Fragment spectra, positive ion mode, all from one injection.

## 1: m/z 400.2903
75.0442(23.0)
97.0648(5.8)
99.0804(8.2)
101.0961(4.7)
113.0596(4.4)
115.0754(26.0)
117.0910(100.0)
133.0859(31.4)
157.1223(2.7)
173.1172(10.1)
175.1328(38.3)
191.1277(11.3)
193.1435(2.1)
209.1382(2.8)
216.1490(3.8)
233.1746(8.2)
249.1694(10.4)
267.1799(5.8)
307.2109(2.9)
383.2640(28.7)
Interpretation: Small ions: 173.1172 C9H17O3+, 133.0859 C6H13O3+, 117.0910 C6H13O2+, 115.0754 C6H11O2+, 99.0804 C6H11O+, 97.0648 C6H9O+, 75.0442 C3H7O2+. Possible markers: 133.0859 (polyethylene glycol unit). It comes off at 318 s.

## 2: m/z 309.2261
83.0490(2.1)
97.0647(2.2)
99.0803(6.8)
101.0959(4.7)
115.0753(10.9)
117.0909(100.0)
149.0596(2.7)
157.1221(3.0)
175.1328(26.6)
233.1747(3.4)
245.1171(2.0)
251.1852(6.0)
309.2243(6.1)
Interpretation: Small ions: 117.0909 C6H13O2+, 99.0803 C6H11O+. It comes off at 320 s.

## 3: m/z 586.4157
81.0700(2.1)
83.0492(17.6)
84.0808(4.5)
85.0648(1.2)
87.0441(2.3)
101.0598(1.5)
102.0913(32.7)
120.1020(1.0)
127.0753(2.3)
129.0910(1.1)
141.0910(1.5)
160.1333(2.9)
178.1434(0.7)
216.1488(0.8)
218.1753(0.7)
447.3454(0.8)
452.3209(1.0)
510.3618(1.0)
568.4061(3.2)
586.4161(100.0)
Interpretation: Small ions: 160.1333 C8H18NO2+, 127.0753 C7H11O2+, 102.0913 C5H12NO+, 87.0441 C4H7O2+, 84.0808 C5H10N+, 83.0492 C5H7O+, 81.0700 C6H9+. It comes off at 318 s.

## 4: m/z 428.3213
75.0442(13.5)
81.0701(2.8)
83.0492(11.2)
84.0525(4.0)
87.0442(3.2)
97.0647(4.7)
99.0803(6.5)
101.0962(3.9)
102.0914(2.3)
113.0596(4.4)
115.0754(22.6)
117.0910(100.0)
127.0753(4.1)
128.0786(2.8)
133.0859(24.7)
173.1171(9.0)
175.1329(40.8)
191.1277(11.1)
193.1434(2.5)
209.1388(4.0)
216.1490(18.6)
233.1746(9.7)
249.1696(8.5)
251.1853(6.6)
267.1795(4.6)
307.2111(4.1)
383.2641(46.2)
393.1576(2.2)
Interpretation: Small ions: 173.1171 C9H17O3+, 133.0859 C6H13O3+, 117.0910 C6H13O2+, 115.0754 C6H11O2+, 99.0803 C6H11O+, 83.0492 C5H7O+, 75.0442 C3H7O2+. Possible markers: 133.0859 (polyethylene glycol unit). It comes off at 320 s.

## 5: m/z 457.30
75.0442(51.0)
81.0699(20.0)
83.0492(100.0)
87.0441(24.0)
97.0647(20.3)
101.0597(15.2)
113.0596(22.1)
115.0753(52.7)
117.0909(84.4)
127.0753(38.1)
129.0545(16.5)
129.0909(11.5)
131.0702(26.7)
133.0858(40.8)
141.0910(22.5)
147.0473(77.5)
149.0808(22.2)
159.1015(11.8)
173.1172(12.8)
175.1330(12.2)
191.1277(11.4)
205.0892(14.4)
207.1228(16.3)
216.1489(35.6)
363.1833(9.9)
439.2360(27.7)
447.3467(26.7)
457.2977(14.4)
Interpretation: Small ions: 173.1172 C9H17O3+, 159.1015 C8H15O3+, 141.0910 C8H13O2+, 133.0858 C6H13O3+, 131.0702 C6H11O3+, 129.0909 C7H13O2+, 129.0545 C6H9O3+, 127.0753 C7H11O2+, 117.0909 C6H13O2+, 115.0753 C6H11O2+, 113.0596 C6H9O2+, 101.0597 C5H9O2+, 97.0647 C6H9O+, 87.0441 C4H7O2+, 83.0492 C5H7O+, 81.0699 C6H9+, 75.0442 C3H7O2+. Possible markers: 133.0858 (polyethylene glycol unit). It comes off at 319 s.

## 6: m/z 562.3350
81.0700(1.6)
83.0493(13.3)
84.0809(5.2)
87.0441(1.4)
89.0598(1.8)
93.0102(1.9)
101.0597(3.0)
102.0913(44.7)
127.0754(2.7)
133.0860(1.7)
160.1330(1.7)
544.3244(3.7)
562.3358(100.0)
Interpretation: Small ions: 127.0754 C7H11O2+, 102.0913 C5H12NO+, 101.0597 C5H9O2+, 84.0809 C5H10N+, 83.0493 C5H7O+. It comes off at 314 s.

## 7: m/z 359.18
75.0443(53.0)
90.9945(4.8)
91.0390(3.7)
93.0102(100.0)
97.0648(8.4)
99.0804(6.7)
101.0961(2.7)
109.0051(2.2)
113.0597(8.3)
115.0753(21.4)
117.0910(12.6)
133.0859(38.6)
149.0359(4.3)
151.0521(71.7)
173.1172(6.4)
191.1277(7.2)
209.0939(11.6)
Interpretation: Small ions: 173.1172 C9H17O3+, 133.0859 C6H13O3+, 117.0910 C6H13O2+, 115.0753 C6H11O2+, 113.0597 C6H9O2+, 99.0804 C6H11O+, 97.0648 C6H9O+, 75.0443 C3H7O2+. Possible markers: 133.0859 (polyethylene glycol unit). It comes off at 318 s.

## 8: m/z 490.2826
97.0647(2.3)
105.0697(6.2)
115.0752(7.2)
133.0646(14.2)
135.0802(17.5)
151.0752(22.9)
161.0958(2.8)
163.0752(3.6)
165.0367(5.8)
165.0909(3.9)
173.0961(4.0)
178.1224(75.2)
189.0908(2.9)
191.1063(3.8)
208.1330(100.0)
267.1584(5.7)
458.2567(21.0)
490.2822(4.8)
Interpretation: Small ions: 135.0802 C9H11O+, 115.0752 C6H11O2+, 105.0697 C8H9+. It comes off at 320 s.

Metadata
Source given for the study: environmental samples
Mass spectrometer: Q Exactive
Preparation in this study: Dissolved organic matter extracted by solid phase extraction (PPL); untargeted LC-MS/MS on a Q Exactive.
Sample: extract: solid phase extraction PPL; setting: coral reef incubation experiment; material: coral reef dissolved organic matter (PPL extract)
Data set: Coral reef DOM - REACTOME Hawaii 2017
MassIVE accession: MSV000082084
